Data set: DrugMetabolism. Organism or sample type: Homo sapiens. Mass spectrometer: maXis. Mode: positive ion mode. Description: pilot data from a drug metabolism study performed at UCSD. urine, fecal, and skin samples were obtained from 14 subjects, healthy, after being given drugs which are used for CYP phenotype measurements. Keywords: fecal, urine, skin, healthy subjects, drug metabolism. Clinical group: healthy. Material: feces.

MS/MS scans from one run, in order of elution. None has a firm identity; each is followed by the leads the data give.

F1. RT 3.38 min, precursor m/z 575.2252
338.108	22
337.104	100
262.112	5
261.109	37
Ion formula probably C31H36NaO9+. (p = 0.60)

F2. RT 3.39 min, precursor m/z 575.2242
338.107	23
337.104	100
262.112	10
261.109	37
Ion formula probably C31H36NaO9+. (p = 0.60)

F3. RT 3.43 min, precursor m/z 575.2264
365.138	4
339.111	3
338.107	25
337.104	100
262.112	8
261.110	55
Ion formula probably C31H36NaO9+. (p = 0.60)

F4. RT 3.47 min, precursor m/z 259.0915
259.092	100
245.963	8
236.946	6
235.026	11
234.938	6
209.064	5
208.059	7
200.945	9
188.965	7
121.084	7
Ion formula probably C13H16NaO4+. A better scan would help confirm this.

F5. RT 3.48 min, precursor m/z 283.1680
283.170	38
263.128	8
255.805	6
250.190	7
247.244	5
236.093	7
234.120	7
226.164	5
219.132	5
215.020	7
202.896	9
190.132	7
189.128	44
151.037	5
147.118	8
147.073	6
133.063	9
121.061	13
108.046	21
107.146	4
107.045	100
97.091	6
Ion formula probably C19H23O2+. A better scan would help confirm this. Much of the strong signal is not assigned to this ion.

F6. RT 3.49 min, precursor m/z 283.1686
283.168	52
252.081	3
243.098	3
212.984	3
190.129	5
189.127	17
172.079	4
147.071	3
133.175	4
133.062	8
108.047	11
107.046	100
Ion formula probably C19H23O2+. A better scan would help confirm this. Much of the strong signal is not assigned to this ion.

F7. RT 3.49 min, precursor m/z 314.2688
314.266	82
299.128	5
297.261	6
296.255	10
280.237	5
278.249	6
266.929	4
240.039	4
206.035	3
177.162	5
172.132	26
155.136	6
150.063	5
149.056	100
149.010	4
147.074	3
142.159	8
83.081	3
Composition C18H36NO3+; not identified further. A better scan would help confirm this.

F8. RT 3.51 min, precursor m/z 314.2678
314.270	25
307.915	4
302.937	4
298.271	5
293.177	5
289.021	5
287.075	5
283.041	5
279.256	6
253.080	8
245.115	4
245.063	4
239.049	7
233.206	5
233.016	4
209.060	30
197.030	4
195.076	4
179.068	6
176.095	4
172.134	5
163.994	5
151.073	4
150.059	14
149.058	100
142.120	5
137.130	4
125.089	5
Composition C18H36NO3+; not identified further. A better scan would help confirm this. Much of the strong signal is not assigned to this ion.

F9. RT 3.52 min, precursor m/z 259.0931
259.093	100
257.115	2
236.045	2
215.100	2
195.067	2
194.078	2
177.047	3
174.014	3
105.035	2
Ion formula probably C13H16NaO4+. A better scan would help confirm this.

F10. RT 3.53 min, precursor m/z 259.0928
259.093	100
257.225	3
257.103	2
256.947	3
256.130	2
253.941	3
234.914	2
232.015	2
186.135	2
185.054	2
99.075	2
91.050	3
Ion formula probably C13H16NaO4+. A better scan would help confirm this.

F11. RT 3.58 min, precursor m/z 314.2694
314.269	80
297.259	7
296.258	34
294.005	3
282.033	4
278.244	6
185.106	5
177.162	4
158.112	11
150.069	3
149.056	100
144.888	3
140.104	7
Ion formula probably C18H36NO3+.

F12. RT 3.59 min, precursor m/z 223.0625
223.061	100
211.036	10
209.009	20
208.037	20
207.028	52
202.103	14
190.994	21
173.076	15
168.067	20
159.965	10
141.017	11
Likely siloxane background ion. A better scan would help confirm this. (p = 0.93)

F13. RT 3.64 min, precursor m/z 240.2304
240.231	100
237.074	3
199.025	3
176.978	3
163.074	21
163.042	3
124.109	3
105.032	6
Ion formula probably C15H30NO+. Possibly formed in the source.

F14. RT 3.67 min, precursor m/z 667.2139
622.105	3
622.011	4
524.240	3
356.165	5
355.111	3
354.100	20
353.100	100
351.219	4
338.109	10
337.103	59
Tentative formulas, best first: C31H40O14P+ (75% of fragment height).

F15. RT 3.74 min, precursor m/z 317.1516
309.232	8
303.172	6
299.039	12
298.114	11
296.895	7
295.018	8
284.012	8
283.059	7
262.076	12
258.061	7
246.992	8
225.171	10
224.914	8
222.047	21
218.096	11	C16H12N+
213.906	14
180.101	34	C10H14NO2+
169.154	5
152.150	8
150.059	20
149.056	100	C4H9N2O4+
148.905	7
137.088	9
128.058	7
121.096	6	C4H13N2O2+
96.076	6
C17H21N2O4+; most likely C17H20N2O4 as [M+H]+. No structure assigned. A better scan would help confirm this. (p = 0.76)

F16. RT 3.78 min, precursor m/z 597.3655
597.365	25	precursor
595.347	3
306.188	15
305.185	78
303.169	9	C17H23N2O3+
181.103	12
180.100	100	C10H14NO2+
[M+H]+ of C33H48N4O6, probably Stercobilinogen, CCC1C(=O)NC(Cc2[nH]c(Cc3[nH]c(CC4NC(=O)C(C)C4CC)c(C)c3CCC(=O)O)c(CCC(=O)O)c2C)C1C. (p = 0.72).
Possible structures for C33H48N4O6 [M+H]+ (probability): Stercobilinogen, CCC1C(=O)NC(Cc2[nH]c(Cc3[nH]c(CC4NC(=O)C(C)C4CC)c(C)c3CCC(=O)O)c(CCC(=O)O)c2C)C1C (72%) | something else (28%)

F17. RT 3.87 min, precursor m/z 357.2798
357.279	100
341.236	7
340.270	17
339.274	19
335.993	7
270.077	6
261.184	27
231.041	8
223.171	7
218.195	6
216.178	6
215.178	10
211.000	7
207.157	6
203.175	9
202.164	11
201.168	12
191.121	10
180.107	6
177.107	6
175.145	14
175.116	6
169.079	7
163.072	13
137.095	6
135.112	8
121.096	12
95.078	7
Composition C24H37O2+; not identified further. A better scan would help confirm this.

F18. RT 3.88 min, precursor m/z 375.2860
373.249	8
365.982	8
361.329	8
358.292	29
357.330	11
357.280	100	C24H37O2+
356.975	7
339.267	19	C24H35O+
319.234	9
301.257	7
293.156	14
280.048	7
237.209	8
235.161	7
229.190	7
211.142	6
209.153	7	C13H21O2+
189.158	13
175.110	7	C12H15O+
150.061	6
149.007	8
147.112	7
138.096	6
135.111	9
99.038	7
95.080	6
85.022	9
81.069	7	C6H9+
Ion formula probably C24H39O3+. (p = 0.66)

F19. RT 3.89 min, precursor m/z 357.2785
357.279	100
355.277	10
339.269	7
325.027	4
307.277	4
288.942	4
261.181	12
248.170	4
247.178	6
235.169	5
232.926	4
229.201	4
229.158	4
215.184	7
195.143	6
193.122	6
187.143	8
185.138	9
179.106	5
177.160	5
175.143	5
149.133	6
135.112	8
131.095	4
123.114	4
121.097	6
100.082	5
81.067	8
Composition C24H37O2+; not identified further. A better scan would help confirm this.
